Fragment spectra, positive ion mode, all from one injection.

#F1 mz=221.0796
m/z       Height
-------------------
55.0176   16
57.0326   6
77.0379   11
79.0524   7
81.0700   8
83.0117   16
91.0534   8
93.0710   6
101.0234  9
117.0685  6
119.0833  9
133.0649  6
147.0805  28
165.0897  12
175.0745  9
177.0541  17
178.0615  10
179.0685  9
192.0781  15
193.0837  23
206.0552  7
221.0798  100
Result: Losses from the precursor: CO to 193.0837, C2H2O to 179.0685, CH2O2 to 175.0745. Low-mass fragments fit 101.0234 C4H5O3+, 81.0700 C6H9+, 77.0379 C6H5+, 55.0176 C3H3O+.

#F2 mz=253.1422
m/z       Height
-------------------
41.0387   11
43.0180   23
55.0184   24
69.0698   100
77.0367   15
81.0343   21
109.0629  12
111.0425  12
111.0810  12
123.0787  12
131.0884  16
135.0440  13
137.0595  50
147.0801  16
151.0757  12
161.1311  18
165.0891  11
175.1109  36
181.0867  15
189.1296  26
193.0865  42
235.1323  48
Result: Low-mass fragments fit 151.0757 C9H11O2+, 69.0698 C5H9+, 55.0184 C3H3O+, 43.0180 C2H3O+, 41.0387 C3H5+.

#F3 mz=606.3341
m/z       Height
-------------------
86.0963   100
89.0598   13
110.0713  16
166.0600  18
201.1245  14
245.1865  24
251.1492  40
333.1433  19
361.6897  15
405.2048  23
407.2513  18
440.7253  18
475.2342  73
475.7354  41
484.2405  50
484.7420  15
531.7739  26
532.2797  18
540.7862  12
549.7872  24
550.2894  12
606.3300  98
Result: Low-mass fragments fit 110.0713 C5H8N3+, 89.0598 C4H9O2+, 86.0963 C5H12N+. Commonly read as 110.0713 (histidine immonium), 86.0963 (leucine or isoleucine immonium), though other structures fit.

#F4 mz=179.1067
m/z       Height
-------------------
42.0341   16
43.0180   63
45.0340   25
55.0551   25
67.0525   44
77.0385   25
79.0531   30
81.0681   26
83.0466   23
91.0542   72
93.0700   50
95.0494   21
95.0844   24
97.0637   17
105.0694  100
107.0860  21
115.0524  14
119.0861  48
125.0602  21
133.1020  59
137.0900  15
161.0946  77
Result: Likely formula C11H14O2 ([M+H]+, ion C11H15O2+).
Peak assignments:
- 43.0180: C2H3O+ loss of C9H12O
- 45.0340: C2H5O+ loss of C9H10O
- 55.0551: C4H7+ loss of C7H8O2
- 77.0385: C6H5+ loss of C5H10O2
- 91.0542: C7H7+ loss of C4H8O2
- 93.0700: C7H9+ loss of C4H6O2
- 95.0494: C6H7O+ loss of C5H8O
- 95.0844: C7H11+ loss of C4H4O2
- 97.0637: C6H9O+ loss of C5H6O
- 105.0694: C8H9+ loss of C3H6O2
- 107.0860: C8H11+ loss of C3H4O2
- 119.0861: C9H11+ loss of C2H4O2
- 125.0602: C7H9O2+ loss of C4H6
- 133.1020: C10H13+ loss of CH2O2

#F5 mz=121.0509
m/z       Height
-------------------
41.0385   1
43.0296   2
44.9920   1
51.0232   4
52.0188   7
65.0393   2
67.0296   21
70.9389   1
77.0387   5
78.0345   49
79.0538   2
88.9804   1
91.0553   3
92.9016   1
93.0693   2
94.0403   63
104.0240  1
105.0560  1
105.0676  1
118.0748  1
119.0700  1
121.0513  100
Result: [M+H]+ of C5H4N4, probably Purine, c1ncc2nc[nH]c2n1.
Chance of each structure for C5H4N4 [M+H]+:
- 0.81 Purine, c1ncc2nc[nH]c2n1
- 0.19 none of these
Peak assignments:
- 52.0188: C3H2N+ loss of C2H3N3
- 67.0296: C3H3N2+ loss of C2H2N2
- 94.0403: C4H4N3+ loss of HCN
- 121.0513: C5H5N4+ precursor

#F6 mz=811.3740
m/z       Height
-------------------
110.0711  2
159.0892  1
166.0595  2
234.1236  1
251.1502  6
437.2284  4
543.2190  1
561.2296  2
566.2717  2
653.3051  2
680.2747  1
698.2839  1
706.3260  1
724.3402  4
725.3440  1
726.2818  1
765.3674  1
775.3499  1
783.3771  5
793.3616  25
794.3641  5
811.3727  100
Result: Losses from the precursor: H2O to 793.3616, CO to 783.3771. Low-mass fragments fit 110.0711 C5H8N3+.

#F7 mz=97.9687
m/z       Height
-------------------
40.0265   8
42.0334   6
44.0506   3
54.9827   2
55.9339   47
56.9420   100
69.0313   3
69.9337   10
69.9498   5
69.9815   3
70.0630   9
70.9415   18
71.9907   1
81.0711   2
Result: Reads as inorganic or metal-containing ion.

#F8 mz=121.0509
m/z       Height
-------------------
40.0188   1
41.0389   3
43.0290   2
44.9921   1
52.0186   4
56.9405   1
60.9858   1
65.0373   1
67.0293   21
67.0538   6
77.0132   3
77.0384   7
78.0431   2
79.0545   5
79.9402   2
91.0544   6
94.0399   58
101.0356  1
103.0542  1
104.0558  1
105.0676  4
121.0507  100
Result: Tentatively Purine, c1ncc2nc[nH]c2n1 (C5H4N4, [M+H]+). This spectrum alone may not be enough to confirm it.
Chance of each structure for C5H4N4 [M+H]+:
- 0.59 Purine, c1ncc2nc[nH]c2n1
- 0.41 none of these
Peak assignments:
- 52.0186: C3H2N+ loss of C2H3N3
- 67.0293: C3H3N2+ loss of C2H2N2
- 77.0132: C4HN2+ loss of CH4N2
- 94.0399: C4H4N3+ loss of HCN
- 121.0507: C5H5N4+ precursor

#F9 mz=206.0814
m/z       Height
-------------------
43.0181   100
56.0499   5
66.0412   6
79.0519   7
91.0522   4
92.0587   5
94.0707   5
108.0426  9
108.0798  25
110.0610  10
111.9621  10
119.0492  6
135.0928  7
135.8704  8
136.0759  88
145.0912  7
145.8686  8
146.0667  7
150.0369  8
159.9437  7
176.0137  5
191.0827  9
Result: Best ion formula, uncertain: C11H12NO3+. This spectrum alone may not be enough to confirm it.
Peak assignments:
- 43.0181: C2H3O+ loss of C9H9NO2
- 56.0499: C3H6N+ loss of C8H6O3
- 108.0798: C7H10N+ loss of C4H2O3
- 119.0492: C8H7O+ loss of C3H5NO2
- 136.0759: C8H10NO+ loss of C3H2O2

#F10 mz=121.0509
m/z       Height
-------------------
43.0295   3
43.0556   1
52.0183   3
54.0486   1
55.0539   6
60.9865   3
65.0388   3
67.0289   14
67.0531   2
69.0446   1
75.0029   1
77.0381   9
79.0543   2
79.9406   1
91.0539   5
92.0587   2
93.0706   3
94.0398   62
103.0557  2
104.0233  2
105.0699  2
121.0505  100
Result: Tentatively Purine, c1ncc2nc[nH]c2n1 (C5H4N4, [M+H]+). This spectrum alone may not be enough to confirm it.
Chance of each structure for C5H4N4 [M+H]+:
- 0.59 Purine, c1ncc2nc[nH]c2n1
- 0.41 none of these
Peak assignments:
- 52.0183: C3H2N+ loss of C2H3N3
- 67.0289: C3H3N2+ loss of C2H2N2
- 94.0398: C4H4N3+ loss of HCN
- 121.0505: C5H5N4+ precursor

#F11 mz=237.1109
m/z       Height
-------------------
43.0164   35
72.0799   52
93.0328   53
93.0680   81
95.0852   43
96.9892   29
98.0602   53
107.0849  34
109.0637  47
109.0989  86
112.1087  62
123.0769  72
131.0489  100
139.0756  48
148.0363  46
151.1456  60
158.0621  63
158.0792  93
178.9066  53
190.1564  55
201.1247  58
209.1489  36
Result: Low-mass fragments fit 139.0756 C8H11O2+, 107.0849 C8H11+, 98.0602 C5H8NO+, 95.0852 C7H11+.

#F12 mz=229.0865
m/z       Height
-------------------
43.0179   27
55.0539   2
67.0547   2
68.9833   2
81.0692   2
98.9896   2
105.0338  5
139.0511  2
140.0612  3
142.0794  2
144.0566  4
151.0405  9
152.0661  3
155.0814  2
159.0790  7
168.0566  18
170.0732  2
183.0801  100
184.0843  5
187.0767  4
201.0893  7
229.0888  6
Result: Likely formula C14H12O3 ([M+H]+, ion C14H13O3+).
Chance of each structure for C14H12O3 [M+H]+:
- 0.21 2-(6-methoxynaphthalen-2-yl)prop-2-enoic acid, C=C(C(=O)O)c1ccc2cc(OC)ccc2c1
- 0.79 none of these
Peak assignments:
- 43.0179: C2H3O+ loss of C12H10O2
- 105.0338: C7H5O+ loss of C7H8O2
- 168.0566: C12H8O+•
- 183.0801: C13H11O+ loss of CH2O2

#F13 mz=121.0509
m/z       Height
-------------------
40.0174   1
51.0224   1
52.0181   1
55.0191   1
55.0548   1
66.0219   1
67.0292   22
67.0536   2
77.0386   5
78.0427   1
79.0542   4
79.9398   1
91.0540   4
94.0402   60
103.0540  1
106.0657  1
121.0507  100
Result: [M+H]+ of C5H4N4, probably Purine, c1ncc2nc[nH]c2n1.
Chance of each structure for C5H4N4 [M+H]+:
- 0.84 Purine, c1ncc2nc[nH]c2n1
- 0.16 none of these
Peak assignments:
- 67.0292: C3H3N2+ loss of C2H2N2
- 94.0402: C4H4N3+ loss of HCN
- 121.0507: C5H5N4+ precursor

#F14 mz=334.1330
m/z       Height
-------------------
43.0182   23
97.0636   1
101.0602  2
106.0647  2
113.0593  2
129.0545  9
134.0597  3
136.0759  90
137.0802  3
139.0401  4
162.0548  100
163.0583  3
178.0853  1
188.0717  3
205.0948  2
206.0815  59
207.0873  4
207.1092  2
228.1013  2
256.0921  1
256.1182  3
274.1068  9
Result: Formula candidates: C14H24NO6S+ 0.10. Low-mass fragments fit 136.0759 C8H10NO+, 129.0545 C6H9O3+, 43.0182 C2H3O+. Commonly read as 136.0759 (tyrosine immonium), though other structures fit.

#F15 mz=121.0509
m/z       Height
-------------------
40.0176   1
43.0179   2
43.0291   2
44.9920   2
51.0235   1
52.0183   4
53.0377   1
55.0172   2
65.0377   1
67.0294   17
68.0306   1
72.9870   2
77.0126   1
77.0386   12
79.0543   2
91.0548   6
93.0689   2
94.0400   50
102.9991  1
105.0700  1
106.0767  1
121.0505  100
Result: [M+H]+ of C5H4N4, probably Purine, c1ncc2nc[nH]c2n1.
Chance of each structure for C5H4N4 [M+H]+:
- 0.83 Purine, c1ncc2nc[nH]c2n1
- 0.17 none of these
Peak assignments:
- 52.0183: C3H2N+ loss of C2H3N3
- 67.0294: C3H3N2+ loss of C2H2N2
- 94.0400: C4H4N3+ loss of HCN
- 121.0505: C5H5N4+ precursor

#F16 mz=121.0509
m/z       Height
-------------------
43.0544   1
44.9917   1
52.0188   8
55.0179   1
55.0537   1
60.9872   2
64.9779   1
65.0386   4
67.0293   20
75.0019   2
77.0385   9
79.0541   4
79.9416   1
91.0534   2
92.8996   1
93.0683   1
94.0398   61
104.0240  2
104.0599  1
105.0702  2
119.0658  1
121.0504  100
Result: Tentatively Purine, c1ncc2nc[nH]c2n1 (C5H4N4, [M+H]+). This spectrum alone may not be enough to confirm it.
Chance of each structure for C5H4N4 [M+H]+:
- 0.59 Purine, c1ncc2nc[nH]c2n1
- 0.41 none of these
Peak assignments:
- 52.0188: C3H2N+ loss of C2H3N3
- 67.0293: C3H3N2+ loss of C2H2N2
- 94.0398: C4H4N3+ loss of HCN
- 121.0504: C5H5N4+ precursor

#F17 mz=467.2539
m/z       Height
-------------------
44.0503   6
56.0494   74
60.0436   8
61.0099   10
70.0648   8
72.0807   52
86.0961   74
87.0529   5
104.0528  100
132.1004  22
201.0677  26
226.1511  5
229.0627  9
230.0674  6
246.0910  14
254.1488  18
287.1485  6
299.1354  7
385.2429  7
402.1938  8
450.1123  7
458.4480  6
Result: Low-mass fragments fit 86.0961 C5H12N+, 72.0807 C4H10N+, 70.0648 C4H8N+, 60.0436 C2H6NO+, 56.0494 C3H6N+. Commonly read as 86.0961 (leucine or isoleucine immonium), though other structures fit.

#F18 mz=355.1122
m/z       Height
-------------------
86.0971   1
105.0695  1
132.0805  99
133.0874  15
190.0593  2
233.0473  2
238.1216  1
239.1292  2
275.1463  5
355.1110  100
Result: Formula candidates: C19H19N2O3S+ 0.15. Low-mass fragments fit 132.0805 C9H10N+.

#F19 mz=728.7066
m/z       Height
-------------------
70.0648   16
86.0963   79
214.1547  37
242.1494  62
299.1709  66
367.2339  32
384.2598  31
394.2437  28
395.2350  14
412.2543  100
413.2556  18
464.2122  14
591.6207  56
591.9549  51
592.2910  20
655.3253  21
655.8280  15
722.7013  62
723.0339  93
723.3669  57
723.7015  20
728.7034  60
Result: Low-mass fragments fit 86.0963 C5H12N+, 70.0648 C4H8N+. Commonly read as 86.0963 (leucine or isoleucine immonium), 70.0648 (proline immonium), though other structures fit.

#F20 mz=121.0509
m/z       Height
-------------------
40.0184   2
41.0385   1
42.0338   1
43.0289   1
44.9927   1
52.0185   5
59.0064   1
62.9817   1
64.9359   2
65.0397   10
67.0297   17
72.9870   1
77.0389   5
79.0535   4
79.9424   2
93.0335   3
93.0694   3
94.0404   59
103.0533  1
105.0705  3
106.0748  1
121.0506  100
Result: Tentatively Purine, c1ncc2nc[nH]c2n1 (C5H4N4, [M+H]+). This spectrum alone may not be enough to confirm it.
Chance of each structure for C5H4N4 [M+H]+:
- 0.59 Purine, c1ncc2nc[nH]c2n1
- 0.41 none of these
Peak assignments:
- 52.0185: C3H2N+ loss of C2H3N3
- 67.0297: C3H3N2+ loss of C2H2N2
- 94.0404: C4H4N3+ loss of HCN
- 121.0506: C5H5N4+ precursor

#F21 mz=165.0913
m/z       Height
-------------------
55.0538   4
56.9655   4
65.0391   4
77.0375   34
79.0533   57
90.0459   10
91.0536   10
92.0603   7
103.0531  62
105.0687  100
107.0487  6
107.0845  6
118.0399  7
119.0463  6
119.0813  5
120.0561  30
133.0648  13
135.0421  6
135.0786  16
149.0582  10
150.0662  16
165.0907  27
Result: Best ion formula, uncertain: C10H13O2+. This spectrum alone may not be enough to confirm it.
Chance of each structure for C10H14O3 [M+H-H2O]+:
- 0.19 1-(2,4-dimethoxyphenyl)ethanol, COc1ccc(C(C)O)c(OC)c1
- 0.81 none of these
Peak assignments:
- 55.0538: C4H7+ loss of C6H6O2
- 65.0391: C5H5+ loss of C5H8O2
- 77.0375: C6H5+ loss of C4H8O2
- 79.0533: C6H7+ loss of C4H6O2
- 90.0459: C7H6+•
- 91.0536: C7H7+ loss of C3H6O2
- 103.0531: C8H7+ loss of C2H6O2
- 107.0487: C7H7O+ loss of C3H6O
- 107.0845: C8H11+ loss of C2H2O2
- 120.0561: C8H8O+•
- 133.0648: C9H9O+ loss of CH4O
- 165.0907: C10H13O2+ precursor

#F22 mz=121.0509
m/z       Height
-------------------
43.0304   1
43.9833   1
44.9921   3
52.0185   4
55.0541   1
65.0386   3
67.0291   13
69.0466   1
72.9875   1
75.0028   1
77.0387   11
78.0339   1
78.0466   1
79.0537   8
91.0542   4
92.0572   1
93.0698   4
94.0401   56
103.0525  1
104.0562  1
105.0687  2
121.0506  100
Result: Tentatively Purine, c1ncc2nc[nH]c2n1 (C5H4N4, [M+H]+). This spectrum alone may not be enough to confirm it.
Chance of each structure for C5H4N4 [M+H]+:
- 0.59 Purine, c1ncc2nc[nH]c2n1
- 0.41 none of these
Peak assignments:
- 52.0185: C3H2N+ loss of C2H3N3
- 67.0291: C3H3N2+ loss of C2H2N2
- 94.0401: C4H4N3+ loss of HCN
- 121.0506: C5H5N4+ precursor

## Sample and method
Organism or sample type: Homo sapiens
Instrument: 6545 Q-TOF LC/MS
Run details: dose: 40 uL injection
Title: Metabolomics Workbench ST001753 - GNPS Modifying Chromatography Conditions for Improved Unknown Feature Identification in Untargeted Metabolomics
Keywords: GNPS
Repository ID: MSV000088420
